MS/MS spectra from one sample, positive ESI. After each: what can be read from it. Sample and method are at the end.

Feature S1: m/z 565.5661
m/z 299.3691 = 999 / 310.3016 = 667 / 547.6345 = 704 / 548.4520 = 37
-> Tentative composition C36H73N2O2+. A better scan would help confirm this. Much of the strong signal is not assigned to this ion. Observed at 22.8 min.

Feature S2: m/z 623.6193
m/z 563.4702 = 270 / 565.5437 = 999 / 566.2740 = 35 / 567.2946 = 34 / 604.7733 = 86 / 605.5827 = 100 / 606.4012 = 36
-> Likely inorganic or metal-containing ion. A better scan would help confirm this. Estimated probability 0.78. Observed at 22.8 min.

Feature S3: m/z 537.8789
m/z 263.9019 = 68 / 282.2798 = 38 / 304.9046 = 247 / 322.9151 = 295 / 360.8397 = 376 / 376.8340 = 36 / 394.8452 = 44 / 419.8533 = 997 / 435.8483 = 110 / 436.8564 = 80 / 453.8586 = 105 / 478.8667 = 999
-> Likely inorganic or metal-containing ion. Estimated probability 0.80. Observed at 22.8 min.

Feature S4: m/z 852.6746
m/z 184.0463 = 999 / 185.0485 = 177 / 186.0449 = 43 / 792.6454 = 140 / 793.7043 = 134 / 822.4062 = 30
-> Tentative composition C50H93NO7P+. The selected precursor is its M+2 isotope peak. Observed at 22.9 min.

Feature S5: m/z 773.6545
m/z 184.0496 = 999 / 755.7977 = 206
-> Likely formula C44H89N2O6P ([M+H]+, ion C44H90N2O6P+). A better scan would help confirm this. Estimated probability 0.74. Observed at 22.9 min.

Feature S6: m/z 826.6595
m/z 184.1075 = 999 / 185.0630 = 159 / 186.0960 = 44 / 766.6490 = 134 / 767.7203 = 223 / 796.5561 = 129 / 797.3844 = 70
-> Tentative composition C48H91NO7P+. The selected precursor is its M+2 isotope peak. Observed at 23.0 min.

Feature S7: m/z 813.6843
m/z 184.1100 = 999 (C6H19NO3P+) / 753.6768 = 129 / 754.6691 = 90 / 795.7705 = 220
-> Likely formula C47H93N2O6P ([M+H]+, ion C47H94N2O6P+). A better scan would help confirm this. Estimated probability 0.89. Observed at 23.1 min.

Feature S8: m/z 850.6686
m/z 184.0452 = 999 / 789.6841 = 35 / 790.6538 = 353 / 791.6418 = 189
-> Tentative composition C50H93NO7P+. A better scan would help confirm this. Observed at 23.1 min.

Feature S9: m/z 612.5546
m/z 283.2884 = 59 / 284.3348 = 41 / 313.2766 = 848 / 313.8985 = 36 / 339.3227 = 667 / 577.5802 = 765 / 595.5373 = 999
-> Tentative composition C37H74NO5+. A better scan would help confirm this. Observed at 23.3 min.

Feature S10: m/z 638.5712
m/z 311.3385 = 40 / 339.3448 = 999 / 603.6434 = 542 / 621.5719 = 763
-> Ion formula C39H76NO5+; adduct and structure open. A better scan would help confirm this. Much of the strong signal is not assigned to this ion. Observed at 23.3 min.

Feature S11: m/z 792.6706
m/z 252.2692 = 127 (C17H34N+) / 264.2687 = 999 (C18H34N+) / 265.2721 = 116 / 282.2795 = 128 (C18H36NO+) / 614.6243 = 45 (C42H80NO+ (C6H10O6 lost))
-> Probably HexCer 42:2;O2, C48H91NO8, as [M+H-H2O]+. Estimated probability 0.81. Observed at 23.4 min.

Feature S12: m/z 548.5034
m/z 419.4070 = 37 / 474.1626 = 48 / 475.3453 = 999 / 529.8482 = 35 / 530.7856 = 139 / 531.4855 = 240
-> Ion formula C35H66NO3+; adduct and structure open. A better scan would help confirm this. Much of the strong signal is not assigned to this ion. Observed at 23.5 min.

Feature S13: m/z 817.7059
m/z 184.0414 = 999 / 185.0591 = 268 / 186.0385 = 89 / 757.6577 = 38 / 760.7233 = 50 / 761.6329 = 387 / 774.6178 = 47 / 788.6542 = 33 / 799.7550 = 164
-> Tentative composition C47H96N2O6P+. The selected precursor is its M+2 isotope peak. Observed at 23.6 min.

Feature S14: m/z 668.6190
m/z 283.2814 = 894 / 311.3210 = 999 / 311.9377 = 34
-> Tentative composition C41H82NO5+. A better scan would help confirm this. Observed at 23.6 min.

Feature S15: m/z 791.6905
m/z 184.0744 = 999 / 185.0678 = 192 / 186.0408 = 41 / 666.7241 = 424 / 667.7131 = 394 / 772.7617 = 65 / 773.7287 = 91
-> A weak lead: SM 40:0;O2, C45H93N2O6P, [M+H]+. The selected precursor is its M+2 isotope peak. Estimated probability 0.67. Observed at 23.6 min.

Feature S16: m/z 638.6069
m/z 283.2637 = 996 (C18H35O2+) / 311.2948 = 999 (C20H39O2+) / 638.6093 = 326 (C40H80NO4+ precursor)
-> Tentative composition C40H80NO4+. Estimated probability 0.84. Observed at 23.7 min.

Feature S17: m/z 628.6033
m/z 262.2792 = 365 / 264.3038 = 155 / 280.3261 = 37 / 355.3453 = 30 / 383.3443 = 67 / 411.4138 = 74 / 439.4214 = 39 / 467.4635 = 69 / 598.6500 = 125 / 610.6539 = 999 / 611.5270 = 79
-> Ion formula C42H78NO2+; adduct and structure open. A better scan would help confirm this. Much of the strong signal is not assigned to this ion. Observed at 23.7 min.

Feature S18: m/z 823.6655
m/z 146.9821 = 139 (C2H5NaO4P+) / 640.6017 = 999 / 641.6050 = 332 / 764.5948 = 440 (C43H84NNaO6P+ (C3H9N lost)) / 765.5974 = 155 / 823.6688 = 36 (C46H93N2NaO6P+ precursor)
-> Likely formula C46H93N2O6P ([M+Na]+, ion C46H93N2NaO6P+). Likely class: Sphingolipids. Estimated probability 0.90. Observed at 23.7 min.

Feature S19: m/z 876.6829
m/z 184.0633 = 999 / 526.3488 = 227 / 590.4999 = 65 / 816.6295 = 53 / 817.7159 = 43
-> Tentative composition C52H95NO7P+. A better scan would help confirm this. Observed at 23.7 min.

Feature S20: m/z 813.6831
m/z 184.0502 = 999 / 618.6936 = 47 (C43H88N+ (C4H6NO6P lost)) / 651.7079 = 65 / 753.6888 = 154 / 754.6875 = 46 / 783.5027 = 288 / 784.3830 = 228 / 795.7911 = 243
-> Probably SM 42:2;O2, C47H93N2O6P, as [M+H]+. A better scan would help confirm this. Estimated probability 0.75. Observed at 23.8 min.

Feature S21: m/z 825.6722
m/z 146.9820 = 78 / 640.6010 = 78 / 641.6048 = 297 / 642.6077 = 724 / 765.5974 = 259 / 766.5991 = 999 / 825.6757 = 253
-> A weak lead: SM 41:1;O2, C46H93N2O6P, [M+Na]+. The selected precursor is its M+2 isotope peak. Estimated probability 0.52. Observed at 23.8 min.

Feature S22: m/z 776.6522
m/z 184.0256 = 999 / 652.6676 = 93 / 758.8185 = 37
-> Tentative composition C44H91NO7P+. A better scan would help confirm this. Observed at 23.8 min.

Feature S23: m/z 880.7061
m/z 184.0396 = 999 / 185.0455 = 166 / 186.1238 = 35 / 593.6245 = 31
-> A weak lead: PC O-44:5, C52H96NO7P, [M+H]+. The selected precursor is its M+2 isotope peak. Estimated probability 0.66. Observed at 23.9 min.

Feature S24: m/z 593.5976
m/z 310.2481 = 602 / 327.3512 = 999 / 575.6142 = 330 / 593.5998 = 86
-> Tentative composition C38H77N2O2+. A better scan would help confirm this. Observed at 23.9 min.

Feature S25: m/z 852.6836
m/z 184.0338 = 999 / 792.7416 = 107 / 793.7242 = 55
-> Tentative composition C50H95NO7P+. A better scan would help confirm this. Much of the strong signal is not assigned to this ion. Observed at 23.9 min.

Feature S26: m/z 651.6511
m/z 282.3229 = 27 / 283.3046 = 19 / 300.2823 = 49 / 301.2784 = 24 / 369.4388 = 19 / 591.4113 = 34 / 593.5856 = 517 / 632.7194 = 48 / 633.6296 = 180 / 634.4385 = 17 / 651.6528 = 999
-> Likely inorganic or metal-containing ion. A better scan would help confirm this. Estimated probability 0.78. Observed at 23.9 min.

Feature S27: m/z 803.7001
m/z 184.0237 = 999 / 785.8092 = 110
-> Tentative composition C46H96N2O6P+. Observed at 24.1 min.

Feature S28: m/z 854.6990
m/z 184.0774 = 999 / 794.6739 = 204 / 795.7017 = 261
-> Tentative composition C50H97NO7P+. A better scan would help confirm this. Observed at 24.1 min.

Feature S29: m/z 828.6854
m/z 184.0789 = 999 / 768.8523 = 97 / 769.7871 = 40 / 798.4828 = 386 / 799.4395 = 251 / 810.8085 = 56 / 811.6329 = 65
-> Tentative composition C48H95NO7P+. A better scan would help confirm this. Much of the strong signal is not assigned to this ion. Observed at 24.2 min.

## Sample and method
Source: Homo sapiens
Mass spectrometer: LTQ Velos ETD
Material: blood plasma
Clinical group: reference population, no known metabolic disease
Method: LC-MS/MS lipidomics positive mode
Data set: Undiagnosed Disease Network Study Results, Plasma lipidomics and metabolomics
